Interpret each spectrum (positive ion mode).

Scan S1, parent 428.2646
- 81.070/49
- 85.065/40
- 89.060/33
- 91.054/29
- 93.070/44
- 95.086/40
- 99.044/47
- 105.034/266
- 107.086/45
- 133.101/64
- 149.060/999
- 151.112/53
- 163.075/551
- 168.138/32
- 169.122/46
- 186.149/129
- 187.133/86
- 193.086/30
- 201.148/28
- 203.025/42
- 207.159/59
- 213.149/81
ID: C22H38NO7+; most likely C22H34O7 as [M+NH4]+. No structure assigned. Estimated probability 0.84. Elutes at 10.0 min.
Peaks:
  m/z 81.070 C6H9+
  m/z 93.070 C7H9+
  m/z 99.044 C5H7O2+
  m/z 105.034 C7H5O+
  m/z 107.086 C8H11+
  m/z 133.101 C10H13+
  m/z 149.060 C9H9O2+
  m/z 151.112 C10H15O+
  m/z 163.075 C10H11O2+
  m/z 169.122 C10H17O2+
  m/z 186.149 C10H20NO2+
  m/z 187.133 C10H19O3+
  m/z 207.159 C10H23O4+
  m/z 213.149 C12H21O3+

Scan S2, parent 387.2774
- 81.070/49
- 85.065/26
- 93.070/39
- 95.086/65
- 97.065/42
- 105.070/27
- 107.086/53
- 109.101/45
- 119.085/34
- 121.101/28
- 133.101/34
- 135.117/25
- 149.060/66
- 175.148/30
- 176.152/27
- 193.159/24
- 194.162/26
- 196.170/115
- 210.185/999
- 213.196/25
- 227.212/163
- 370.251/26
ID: By mass alone: 107.086 C8H11+, 95.086 C7H11+. Formula candidates: C21H40ClN2O2+ (97% of fragment height). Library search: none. Elutes at 10.0 min.

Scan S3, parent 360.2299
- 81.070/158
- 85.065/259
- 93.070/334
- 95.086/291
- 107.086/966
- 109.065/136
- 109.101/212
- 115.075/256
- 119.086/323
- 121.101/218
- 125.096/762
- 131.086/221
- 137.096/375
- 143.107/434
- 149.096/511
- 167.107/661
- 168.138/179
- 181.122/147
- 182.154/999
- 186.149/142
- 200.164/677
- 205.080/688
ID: By mass alone: 168.138 C10H18NO+, 167.107 C10H15O2+, 149.096 C10H13O+, 143.107 C8H15O2+, 137.096 C9H13O+, 131.086 C10H11+, 125.096 C8H13O+, 119.086 C9H11+, 115.075 C6H11O2+, 109.101 C8H13+, 109.065 C7H9O+, 107.086 C8H11+, 95.086 C7H11+, 93.070 C7H9+, 85.065 C5H9O+, 81.070 C6H9+. Formula candidates: C18H35NO4P+ (93% of fragment height). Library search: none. Elutes at 10.0 min.

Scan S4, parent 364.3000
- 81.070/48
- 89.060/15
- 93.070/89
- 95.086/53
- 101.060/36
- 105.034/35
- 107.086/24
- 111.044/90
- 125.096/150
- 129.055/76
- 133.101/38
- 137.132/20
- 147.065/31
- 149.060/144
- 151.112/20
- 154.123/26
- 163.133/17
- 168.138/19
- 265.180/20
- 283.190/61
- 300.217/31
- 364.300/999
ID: By mass alone: 163.133 C8H19O3+, 154.123 C9H16NO+, 151.112 C10H15O+, 147.065 C6H11O4+, 137.132 C10H17+, 133.101 C10H13+, 129.055 C6H9O3+, 125.096 C8H13O+, 111.044 C6H7O2+, 107.086 C8H11+, 101.060 C5H9O2+, 95.086 C7H11+, 93.070 C7H9+, 89.060 C4H9O2+, 81.070 C6H9+. No formula scored well. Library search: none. Elutes at 10.0 min.

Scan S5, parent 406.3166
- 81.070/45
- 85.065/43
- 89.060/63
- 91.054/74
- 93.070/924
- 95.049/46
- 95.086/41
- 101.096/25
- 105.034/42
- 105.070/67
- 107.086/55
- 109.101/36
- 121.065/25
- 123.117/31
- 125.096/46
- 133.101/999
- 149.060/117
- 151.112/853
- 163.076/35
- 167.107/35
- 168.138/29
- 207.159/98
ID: Best ion formula, uncertain: C21H44NO6+. This ion alone may not settle the call. Estimated probability 0.72. Elutes at 10.0 min.
Peaks:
  m/z 81.070 C6H9+
  m/z 85.065 C5H9O+
  m/z 91.054 C7H7+
  m/z 93.070 C7H9+
  m/z 95.049 C6H7O+
  m/z 95.086 C7H11+
  m/z 105.034 C7H5O+
  m/z 105.070 C8H9+
  m/z 107.086 C8H11+
  m/z 125.096 C8H13O+
  m/z 133.101 C10H13+
  m/z 149.060 C9H9O2+
  m/z 151.112 C10H15O+
  m/z 207.159 C10H23O4+

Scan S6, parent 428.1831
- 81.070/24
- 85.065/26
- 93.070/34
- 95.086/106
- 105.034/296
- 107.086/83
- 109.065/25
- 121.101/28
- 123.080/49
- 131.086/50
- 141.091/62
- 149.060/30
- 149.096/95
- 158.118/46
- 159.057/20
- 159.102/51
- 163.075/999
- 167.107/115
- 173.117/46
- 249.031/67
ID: By mass alone: 167.107 C10H15O2+, 159.102 C8H15O3+, 149.096 C10H13O+, 141.091 C8H13O2+, 107.086 C8H11+, 95.086 C7H11+. Formula candidates: C20H31NO7P+ (95% of fragment height). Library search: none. Elutes at 10.0 min.

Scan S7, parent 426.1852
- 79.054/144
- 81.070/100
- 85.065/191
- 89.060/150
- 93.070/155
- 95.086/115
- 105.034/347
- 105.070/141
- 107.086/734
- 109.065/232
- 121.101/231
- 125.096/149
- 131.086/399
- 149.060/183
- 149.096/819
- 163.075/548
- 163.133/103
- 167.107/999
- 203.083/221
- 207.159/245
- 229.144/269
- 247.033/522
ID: C18H37BrNO5+; most likely C18H33BrO5 as [M+NH4]+. No structure assigned. Estimated probability 0.72. Elutes at 10.0 min.
Peaks:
  m/z 79.054 C6H7+
  m/z 81.070 C6H9+
  m/z 85.065 C5H9O+
  m/z 93.070 C7H9+
  m/z 95.086 C7H11+
  m/z 105.034 C7H5O+
  m/z 105.070 C8H9+
  m/z 107.086 C8H11+
  m/z 109.065 C7H9O+
  m/z 125.096 C8H13O+
  m/z 131.086 C10H11+
  m/z 149.060 C9H9O2+
  m/z 149.096 C10H13O+
  m/z 163.075 C10H11O2+
  m/z 163.133 C8H19O3+
  m/z 167.107 C10H15O2+
  m/z 207.159 C10H23O4+
  m/z 229.144 C12H21O4+

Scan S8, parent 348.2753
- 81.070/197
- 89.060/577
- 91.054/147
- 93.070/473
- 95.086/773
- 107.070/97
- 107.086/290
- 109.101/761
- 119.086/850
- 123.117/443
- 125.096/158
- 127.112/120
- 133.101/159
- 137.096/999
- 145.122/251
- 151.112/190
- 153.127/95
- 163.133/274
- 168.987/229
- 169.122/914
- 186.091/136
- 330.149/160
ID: By mass alone: 163.133 C8H19O3+, 145.122 C8H17O2+, 137.096 C9H13O+, 133.101 C10H13+, 127.112 C8H15O+, 125.096 C8H13O+, 123.117 C9H15+, 119.086 C9H11+, 109.101 C8H13+, 107.086 C8H11+, 107.070 C4H11O3+, 95.086 C7H11+, 93.070 C7H9+, 91.054 C7H7+, 89.060 C4H9O2+, 81.070 C6H9+. Often a marker: 89.060 (polyethylene glycol unit); isomers are possible. Formula candidates: C18H38NO5+ (93% of fragment height). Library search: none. Elutes at 10.0 min.

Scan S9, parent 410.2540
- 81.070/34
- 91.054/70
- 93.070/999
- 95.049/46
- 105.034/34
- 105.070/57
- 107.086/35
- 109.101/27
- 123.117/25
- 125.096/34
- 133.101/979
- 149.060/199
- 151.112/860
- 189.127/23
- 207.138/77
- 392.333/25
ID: C22H36NO6+; most likely C22H32O6 as [M+NH4]+. No structure assigned. Estimated probability 0.87. Elutes at 10.1 min.
Peaks:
  m/z 91.054 C7H7+
  m/z 93.070 C7H9+
  m/z 95.049 C6H7O+
  m/z 105.070 C8H9+
  m/z 133.101 C10H13+
  m/z 149.060 C9H9O2+
  m/z 151.112 C10H15O+
  m/z 207.138 C13H19O2+

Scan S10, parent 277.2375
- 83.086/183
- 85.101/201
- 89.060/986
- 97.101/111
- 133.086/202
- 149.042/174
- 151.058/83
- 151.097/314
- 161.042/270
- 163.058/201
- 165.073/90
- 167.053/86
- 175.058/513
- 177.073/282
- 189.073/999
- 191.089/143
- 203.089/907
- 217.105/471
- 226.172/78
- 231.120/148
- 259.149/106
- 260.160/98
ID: C15H33O4+; most likely C15H32O4 as [M+H]+. No structure assigned. Elutes at 10.1 min.

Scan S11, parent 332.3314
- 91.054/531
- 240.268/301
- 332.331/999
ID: Tentatively Benzyl-dimethyl-tetradecylammonium, CCCCCCCCCCCCCC[N+](C)(C)Cc1ccccc1 or a related isomer (C23H42N, [M]+). Likely class: Benzene and substituted derivatives. Estimated probability 0.65. Elutes at 10.1 min.
Structure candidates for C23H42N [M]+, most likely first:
  Benzyl-dimethyl-tetradecylammonium, CCCCCCCCCCCCCC[N+](C)(C)Cc1ccccc1 0.32
  not listed 0.68
Peaks:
  m/z 91.054 C7H7+
  m/z 240.268 C16H34N+
  m/z 332.331 precursor

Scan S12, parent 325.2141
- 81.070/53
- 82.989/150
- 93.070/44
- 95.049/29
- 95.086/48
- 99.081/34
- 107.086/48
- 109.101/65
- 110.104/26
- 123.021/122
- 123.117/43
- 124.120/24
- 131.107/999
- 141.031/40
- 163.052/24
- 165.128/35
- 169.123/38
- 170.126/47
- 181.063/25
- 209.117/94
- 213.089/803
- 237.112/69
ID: Best ion formula, uncertain: C15H34O5P+. Estimated probability 0.78. Elutes at 10.1 min.
Peaks:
  m/z 81.070 C6H9+
  m/z 82.989 H4O3P+
  m/z 93.070 C7H9+
  m/z 95.086 C7H11+
  m/z 107.086 C8H11+
  m/z 109.101 C8H13+
  m/z 123.021 C3H8O3P+
  m/z 123.117 C9H15+
  m/z 131.107 C7H15O2+
  m/z 141.031 C3H10O4P+
  m/z 213.089 C7H18O5P+

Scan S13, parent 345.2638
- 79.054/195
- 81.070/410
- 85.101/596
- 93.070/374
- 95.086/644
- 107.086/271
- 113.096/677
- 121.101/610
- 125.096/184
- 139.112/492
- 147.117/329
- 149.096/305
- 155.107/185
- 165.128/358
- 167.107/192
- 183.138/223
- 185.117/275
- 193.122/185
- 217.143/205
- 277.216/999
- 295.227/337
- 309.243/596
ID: Tentatively the lipid FA 18:1;O3 methyl ester (C19H36O5, [M+H]+). Estimated probability 0.54. Elutes at 10.2 min.
Peaks:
  m/z 79.054 C6H7+
  m/z 81.070 C6H9+
  m/z 85.101 C6H13+
  m/z 93.070 C7H9+
  m/z 95.086 C7H11+
  m/z 107.086 C8H11+
  m/z 113.096 C7H13O+
  m/z 125.096 C8H13O+
  m/z 139.112 C9H15O+
  m/z 147.117 C11H15+
  m/z 149.096 C10H13O+
  m/z 155.107 C9H15O2+
  m/z 165.128 C11H17O+
  m/z 167.107 C10H15O2+
  m/z 183.138 C11H19O2+
  m/z 185.117 C10H17O3+
  m/z 217.143 C11H21O4+
  m/z 277.216 C18H29O2+
  m/z 295.227 C18H31O3+
  m/z 309.243 C19H33O3+

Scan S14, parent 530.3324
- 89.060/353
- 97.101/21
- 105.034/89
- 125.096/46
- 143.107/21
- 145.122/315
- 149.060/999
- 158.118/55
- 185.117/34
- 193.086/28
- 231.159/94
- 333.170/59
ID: Best ion formula, uncertain: C27H48NO9+. This scan alone may not settle the call. Estimated probability 0.79. Elutes at 10.2 min.
Peaks:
  m/z 89.060 C4H9O2+
  m/z 105.034 C7H5O+
  m/z 125.096 C8H13O+
  m/z 145.122 C8H17O2+
  m/z 149.060 C9H9O2+
  m/z 158.118 C8H16NO2+
  m/z 231.159 C12H23O4+

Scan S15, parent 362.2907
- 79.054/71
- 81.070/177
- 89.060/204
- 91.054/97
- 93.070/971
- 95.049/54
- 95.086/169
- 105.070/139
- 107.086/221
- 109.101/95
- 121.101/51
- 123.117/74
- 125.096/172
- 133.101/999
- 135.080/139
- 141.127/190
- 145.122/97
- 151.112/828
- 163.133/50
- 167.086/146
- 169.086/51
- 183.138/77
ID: Formula candidates: C19H40NO5+ (100% of fragment height). If C19H40NO5+: fragments: 183.138 C11H19O2+, 169.086 C9H13O3+, 163.133 C8H19O3+, 151.112 C10H15O+, 145.122 C8H17O2+, 141.127 C9H17O+, 135.080 C9H11O+, 133.101 C10H13+, 125.096 C8H13O+, 123.117 C9H15+, 109.101 C8H13+, 107.086 C8H11+, 105.070 C8H9+, 95.086 C7H11+, 95.049 C6H7O+, 93.070 C7H9+, 91.054 C7H7+, 81.070 C6H9+, 79.054 C6H7+. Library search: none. Elutes at 10.2 min.

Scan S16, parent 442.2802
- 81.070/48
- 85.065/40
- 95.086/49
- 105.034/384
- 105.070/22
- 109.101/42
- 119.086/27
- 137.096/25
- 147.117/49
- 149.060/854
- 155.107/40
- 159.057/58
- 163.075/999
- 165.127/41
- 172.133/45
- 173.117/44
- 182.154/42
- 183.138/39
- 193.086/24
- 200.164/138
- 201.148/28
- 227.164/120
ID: Best ion formula, uncertain: C23H40NO7+. Estimated probability 0.84. Elutes at 10.2 min.
Peaks:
  m/z 81.070 C6H9+
  m/z 95.086 C7H11+
  m/z 105.034 C7H5O+
  m/z 109.101 C8H13+
  m/z 147.117 C11H15+
  m/z 149.060 C9H9O2+
  m/z 163.075 C10H11O2+
  m/z 165.127 C11H17O+
  m/z 172.133 C9H18NO2+
  m/z 173.117 C9H17O3+
  m/z 182.154 C11H20NO+
  m/z 200.164 C11H22NO2+
  m/z 227.164 C13H23O3+

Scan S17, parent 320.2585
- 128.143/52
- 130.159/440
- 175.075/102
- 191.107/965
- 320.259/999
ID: Best ion formula, uncertain: C20H34NO2+. This scan alone may not settle the call. Estimated probability 0.70. Elutes at 10.2 min.
Peaks:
  m/z 128.143 C8H18N+
  m/z 130.159 C8H20N+
  m/z 175.075 C11H11O2+
  m/z 191.107 C12H15O2+
  m/z 320.259 precursor

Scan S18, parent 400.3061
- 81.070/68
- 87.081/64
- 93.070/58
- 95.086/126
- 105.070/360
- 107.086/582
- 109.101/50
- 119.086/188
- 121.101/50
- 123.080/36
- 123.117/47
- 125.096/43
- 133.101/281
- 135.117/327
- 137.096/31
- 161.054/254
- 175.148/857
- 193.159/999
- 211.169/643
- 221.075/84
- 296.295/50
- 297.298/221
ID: Best ion formula, uncertain: C22H42NO5+. Estimated probability 0.72. Elutes at 10.2 min.
Peaks:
  m/z 81.070 C6H9+
  m/z 87.081 C5H11O+
  m/z 93.070 C7H9+
  m/z 95.086 C7H11+
  m/z 105.070 C8H9+
  m/z 107.086 C8H11+
  m/z 109.101 C8H13+
  m/z 119.086 C9H11+
  m/z 123.117 C9H15+
  m/z 125.096 C8H13O+
  m/z 133.101 C10H13+
  m/z 135.117 C10H15+
  m/z 175.148 C13H19+
  m/z 193.159 C13H21O+
  m/z 211.169 C13H23O2+
  m/z 296.295 C19H38NO+

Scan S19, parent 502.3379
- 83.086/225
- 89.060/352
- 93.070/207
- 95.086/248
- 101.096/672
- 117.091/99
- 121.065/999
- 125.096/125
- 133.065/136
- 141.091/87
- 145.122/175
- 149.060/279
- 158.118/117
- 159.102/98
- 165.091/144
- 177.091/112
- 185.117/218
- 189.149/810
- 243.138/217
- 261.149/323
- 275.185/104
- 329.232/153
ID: C26H48NO8+; most likely C26H44O8 as [M+NH4]+. No structure assigned. Estimated probability 0.86. Elutes at 10.2 min.
Peaks:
  m/z 83.086 C6H11+
  m/z 89.060 C4H9O2+
  m/z 93.070 C7H9+
  m/z 95.086 C7H11+
  m/z 101.096 C6H13O+
  m/z 117.091 C6H13O2+
  m/z 121.065 C8H9O+
  m/z 125.096 C8H13O+
  m/z 133.065 C9H9O+
  m/z 141.091 C8H13O2+
  m/z 145.122 C8H17O2+
  m/z 149.060 C9H9O2+
  m/z 158.118 C8H16NO2+
  m/z 159.102 C8H15O3+
  m/z 165.091 C10H13O2+
  m/z 177.091 C11H13O2+
  m/z 185.117 C10H17O3+
  m/z 189.149 C10H21O3+
  m/z 243.138 C16H19O2+
  m/z 261.149 C16H21O3+
  m/z 275.185 C14H27O5+
  m/z 329.232 C18H33O5+

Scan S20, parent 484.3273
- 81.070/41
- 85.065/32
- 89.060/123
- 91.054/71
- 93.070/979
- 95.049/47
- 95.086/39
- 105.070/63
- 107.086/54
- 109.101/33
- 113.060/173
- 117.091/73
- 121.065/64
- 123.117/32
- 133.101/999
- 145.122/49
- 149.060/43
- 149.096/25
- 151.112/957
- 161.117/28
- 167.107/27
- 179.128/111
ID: C26H46NO7+; most likely C26H42O7 as [M+NH4]+. No structure assigned. Estimated probability 0.83. Elutes at 10.2 min.
Peaks:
  m/z 81.070 C6H9+
  m/z 91.054 C7H7+
  m/z 93.070 C7H9+
  m/z 95.049 C6H7O+
  m/z 105.070 C8H9+
  m/z 107.086 C8H11+
  m/z 113.060 C6H9O2+
  m/z 117.091 C6H13O2+
  m/z 121.065 C8H9O+
  m/z 133.101 C10H13+
  m/z 145.122 C8H17O2+
  m/z 149.060 C9H9O2+
  m/z 151.112 C10H15O+
  m/z 179.128 C8H19O4+

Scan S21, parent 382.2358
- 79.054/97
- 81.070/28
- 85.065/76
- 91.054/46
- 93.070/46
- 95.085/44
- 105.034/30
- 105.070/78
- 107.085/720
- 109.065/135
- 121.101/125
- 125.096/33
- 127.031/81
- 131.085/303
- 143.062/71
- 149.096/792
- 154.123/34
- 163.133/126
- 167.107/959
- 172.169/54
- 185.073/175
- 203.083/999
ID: By mass alone: 172.169 C10H22NO+, 163.133 C8H19O3+, 149.096 C10H13O+, 131.085 C10H11+, 109.065 C7H9O+, 107.085 C8H11+, 105.070 C8H9+, 85.065 C5H9O+, 79.054 C6H7+. No formula scored well. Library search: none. Elutes at 10.2 min.

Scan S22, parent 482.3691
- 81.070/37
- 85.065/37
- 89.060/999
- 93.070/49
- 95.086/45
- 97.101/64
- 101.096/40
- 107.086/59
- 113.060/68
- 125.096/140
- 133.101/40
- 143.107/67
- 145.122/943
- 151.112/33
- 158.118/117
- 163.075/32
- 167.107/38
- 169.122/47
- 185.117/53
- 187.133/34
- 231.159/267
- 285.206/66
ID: C24H52NO8+; most likely C24H48O8 as [M+NH4]+. No structure assigned. Estimated probability 0.82. Elutes at 10.2 min.
Peaks:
  m/z 89.060 C4H9O2+
  m/z 93.070 C7H9+
  m/z 95.086 C7H11+
  m/z 97.101 C7H13+
  m/z 107.086 C8H11+
  m/z 113.060 C6H9O2+
  m/z 125.096 C8H13O+
  m/z 133.101 C10H13+
  m/z 143.107 C8H15O2+
  m/z 145.122 C8H17O2+
  m/z 158.118 C8H16NO2+
  m/z 169.122 C10H17O2+
  m/z 185.117 C10H17O3+
  m/z 231.159 C12H23O4+

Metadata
Source given for the study: environmental samples
Acquired on: Q Exactive
Study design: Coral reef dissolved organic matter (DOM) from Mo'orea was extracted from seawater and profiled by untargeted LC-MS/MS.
Setting: coral reef, Mo'orea
Material: seawater DOM (PPL extract)
Method: Q Exactive LC-MS/MS, PPL extract
Title: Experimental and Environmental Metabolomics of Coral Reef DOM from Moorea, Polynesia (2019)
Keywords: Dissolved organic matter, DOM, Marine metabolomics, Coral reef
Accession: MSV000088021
